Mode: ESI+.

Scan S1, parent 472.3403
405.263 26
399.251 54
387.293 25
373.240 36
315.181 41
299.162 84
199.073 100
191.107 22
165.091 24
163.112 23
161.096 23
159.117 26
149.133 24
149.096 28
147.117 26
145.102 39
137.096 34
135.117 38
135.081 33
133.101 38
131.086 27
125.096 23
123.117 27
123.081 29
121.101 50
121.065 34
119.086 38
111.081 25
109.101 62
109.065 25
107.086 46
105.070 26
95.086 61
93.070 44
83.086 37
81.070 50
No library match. Formula: undetermined. Low-mass fragments fit 165.091 C10H13O2+, 163.112 C11H15O+, 159.117 C12H15+, 149.133 C11H17+, 149.096 C10H13O+, 147.117 C11H15+, 145.102 C11H13+, 137.096 C9H13O+, 135.117 C10H15+, 135.081 C9H11O+, 133.101 C10H13+, 131.086 C10H11+, 125.096 C8H13O+, 123.117 C9H15+, 123.081 C8H11O+, 121.101 C9H13+, 121.065 C8H9O+, 119.086 C9H11+, 111.081 C7H11O+, 109.101 C8H13+, 109.065 C7H9O+, 107.086 C8H11+, 105.070 C8H9+, 95.086 C7H11+, 93.070 C7H9+, 83.086 C6H11+, 81.070 C6H9+. Elutes at 10.5 min.

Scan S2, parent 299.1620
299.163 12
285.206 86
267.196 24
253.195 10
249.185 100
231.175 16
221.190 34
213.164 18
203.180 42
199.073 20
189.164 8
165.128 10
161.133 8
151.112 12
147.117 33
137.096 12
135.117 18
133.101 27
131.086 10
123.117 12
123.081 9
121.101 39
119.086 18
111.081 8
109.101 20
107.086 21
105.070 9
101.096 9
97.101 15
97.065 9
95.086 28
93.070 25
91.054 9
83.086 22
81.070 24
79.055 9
Ion formula C12H28O6P+; adduct and structure open. A better scan would help confirm this. (p = 0.98). Elutes at 10.5 min.
Peak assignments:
- 299.163 C12H28O6P+ (precursor)
- 199.073 C6H16O5P+ loss of C6H12O
- 165.128 C11H17O+ loss of CH11O5P
- 161.133 C12H17+ loss of H11O6P
- 151.112 C10H15O+ loss of C2H13O5P
- 147.117 C11H15+ loss of CH13O6P
- 137.096 C9H13O+ loss of C3H15O5P
- 135.117 C10H15+ loss of C2H13O6P
- 133.101 C10H13+ loss of C2H15O6P
- 131.086 C10H11+ loss of C2H17O6P
- 123.117 C9H15+ loss of C3H13O6P
- 123.081 C8H11O+ loss of C4H17O5P
- 121.101 C9H13+ loss of C3H15O6P
- 119.086 C9H11+ loss of C3H17O6P
- 111.081 C7H11O+ loss of C5H17O5P
- 109.101 C8H13+ loss of C4H15O6P
- 107.086 C8H11+ loss of C4H17O6P
- 105.070 C8H9+ loss of C4H19O6P
- 101.096 C6H13O+ loss of C6H15O5P
- 97.101 C7H13+
- 97.065 C6H9O+
- 95.086 C7H11+
- 93.070 C7H9+
- 91.054 C7H7+
- 83.086 C6H11+
- 81.070 C6H9+
- 79.055 C6H7+

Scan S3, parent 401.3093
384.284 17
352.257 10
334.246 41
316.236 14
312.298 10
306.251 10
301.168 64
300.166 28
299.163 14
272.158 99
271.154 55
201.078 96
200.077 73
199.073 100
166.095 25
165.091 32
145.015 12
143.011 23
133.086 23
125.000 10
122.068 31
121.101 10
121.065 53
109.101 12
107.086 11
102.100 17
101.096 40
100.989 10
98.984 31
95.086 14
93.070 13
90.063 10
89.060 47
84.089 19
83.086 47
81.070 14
Ion formula C22H42NO5+; adduct and structure open. The selected precursor is its M+1 isotope peak. Elutes at 10.5 min.

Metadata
Acquired on: Q Exactive
Study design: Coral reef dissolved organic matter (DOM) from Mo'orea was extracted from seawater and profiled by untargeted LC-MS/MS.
Run details: run type: standard; method: Q Exactive LC-MS/MS, PPL extract
Title: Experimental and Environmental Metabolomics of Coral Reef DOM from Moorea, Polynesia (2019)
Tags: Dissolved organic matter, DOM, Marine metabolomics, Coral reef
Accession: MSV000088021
